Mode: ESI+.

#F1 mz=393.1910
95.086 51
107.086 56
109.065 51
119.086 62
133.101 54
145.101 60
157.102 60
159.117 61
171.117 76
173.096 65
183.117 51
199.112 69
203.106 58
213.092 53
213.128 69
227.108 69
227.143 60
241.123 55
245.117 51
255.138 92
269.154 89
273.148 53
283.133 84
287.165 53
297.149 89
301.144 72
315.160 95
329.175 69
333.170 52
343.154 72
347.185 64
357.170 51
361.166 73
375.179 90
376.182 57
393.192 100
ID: C21H29O7+; most likely C21H28O7 as [M+H]+. No structure assigned. RT 468 s.
Peak assignments: m/z 393.192 C21H29O7+ (precursor); m/z 361.166 C20H25O6+ loss of CH4O; m/z 357.170 C21H25O5+ loss of 2 H2O; m/z 343.154 C20H23O5+ loss of CH6O2; m/z 333.170 C19H25O5+ loss of C2H4O2; m/z 329.175 C20H25O4+ loss of CH2O2 + H2O; m/z 315.160 C19H23O4+ loss of C2H6O3; m/z 301.144 C18H21O4+ loss of C3H8O3; m/z 297.149 C19H21O3+ loss of C2H8O4; m/z 287.165 C18H23O3+; m/z 269.154 C18H21O2+; m/z 241.123 C16H17O2+; m/z 227.108 C15H15O2+; m/z 213.128 C15H17O+; m/z 213.092 C14H13O2+; m/z 203.106 C13H15O2+; m/z 199.112 C14H15O+; m/z 183.117 C14H15+; m/z 173.096 C12H13O+; m/z 171.117 C13H15+; m/z 159.117 C12H15+; m/z 157.102 C12H13+; m/z 145.101 C11H13+; m/z 133.101 C10H13+; m/z 119.086 C9H11+; m/z 109.065 C7H9O+; m/z 107.086 C8H11+; m/z 95.086 C7H11+

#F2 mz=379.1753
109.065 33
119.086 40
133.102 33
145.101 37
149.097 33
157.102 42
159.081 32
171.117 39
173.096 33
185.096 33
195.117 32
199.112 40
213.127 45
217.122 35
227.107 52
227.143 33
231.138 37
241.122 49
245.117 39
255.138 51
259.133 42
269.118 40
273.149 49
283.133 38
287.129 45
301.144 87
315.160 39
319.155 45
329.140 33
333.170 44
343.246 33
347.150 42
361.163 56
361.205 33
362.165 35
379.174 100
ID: C20H27O7+; most likely C20H26O7 as [M+H]+. No structure assigned. RT 470 s.
Peak assignments: m/z 379.174 C20H27O7+ (precursor); m/z 347.150 C19H23O6+ loss of CH4O; m/z 333.170 C19H25O5+ loss of CH2O2; m/z 329.140 C19H21O5+ loss of CH6O2; m/z 319.155 C18H23O5+ loss of C2H4O2; m/z 315.160 C19H23O4+ loss of CH2O2 + H2O; m/z 301.144 C18H21O4+ loss of C2H6O3; m/z 287.129 C17H19O4+ loss of C3H8O3; m/z 283.133 C18H19O3+ loss of C2H8O4; m/z 273.149 C17H21O3+; m/z 269.118 C17H17O3+; m/z 259.133 C16H19O3+; m/z 255.138 C17H19O2+; m/z 241.122 C16H17O2+; m/z 231.138 C15H19O2+; m/z 227.143 C16H19O+; m/z 227.107 C15H15O2+; m/z 217.122 C14H17O2+; m/z 199.112 C14H15O+; m/z 195.117 C15H15+; m/z 185.096 C13H13O+; m/z 173.096 C12H13O+; m/z 171.117 C13H15+; m/z 159.081 C11H11O+; m/z 157.102 C12H13+; m/z 149.097 C10H13O+; m/z 145.101 C11H13+; m/z 133.102 C10H13+; m/z 119.086 C9H11+; m/z 109.065 C7H9O+

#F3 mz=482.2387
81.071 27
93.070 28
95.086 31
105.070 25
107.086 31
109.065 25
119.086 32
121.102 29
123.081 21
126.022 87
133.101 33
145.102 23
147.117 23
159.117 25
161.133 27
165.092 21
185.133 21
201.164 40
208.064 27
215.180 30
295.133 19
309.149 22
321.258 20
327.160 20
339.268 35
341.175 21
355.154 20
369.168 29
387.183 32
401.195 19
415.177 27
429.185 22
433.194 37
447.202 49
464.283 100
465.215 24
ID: C24H36NO9+; most likely C24H32O9 as [M+NH4]+. No structure assigned. A better scan would help confirm this. RT 469 s.
Peak assignments: m/z 465.215 C24H33O9+ loss of NH3; m/z 447.202 C24H31O8+ loss of H2O + NH3; m/z 415.177 C23H27O7+ loss of CH9NO2; m/z 387.183 C22H27O6+ loss of C2H9NO3; m/z 341.175 C21H25O4+; m/z 215.180 C16H23+; m/z 201.164 C15H21+; m/z 185.133 C14H17+; m/z 165.092 C10H13O2+; m/z 161.133 C12H17+; m/z 159.117 C12H15+; m/z 147.117 C11H15+; m/z 145.102 C11H13+; m/z 133.101 C10H13+; m/z 123.081 C8H11O+; m/z 121.102 C9H13+; m/z 119.086 C9H11+; m/z 109.065 C7H9O+; m/z 107.086 C8H11+; m/z 105.070 C8H9+; m/z 95.086 C7H11+; m/z 93.070 C7H9+; m/z 81.071 C6H9+

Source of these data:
Source given for the study: environmental samples
Mass spectrometer: Q Exactive
Preparation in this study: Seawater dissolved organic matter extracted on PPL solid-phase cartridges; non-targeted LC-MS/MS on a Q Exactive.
Extract: PPL solid-phase extraction
Setting: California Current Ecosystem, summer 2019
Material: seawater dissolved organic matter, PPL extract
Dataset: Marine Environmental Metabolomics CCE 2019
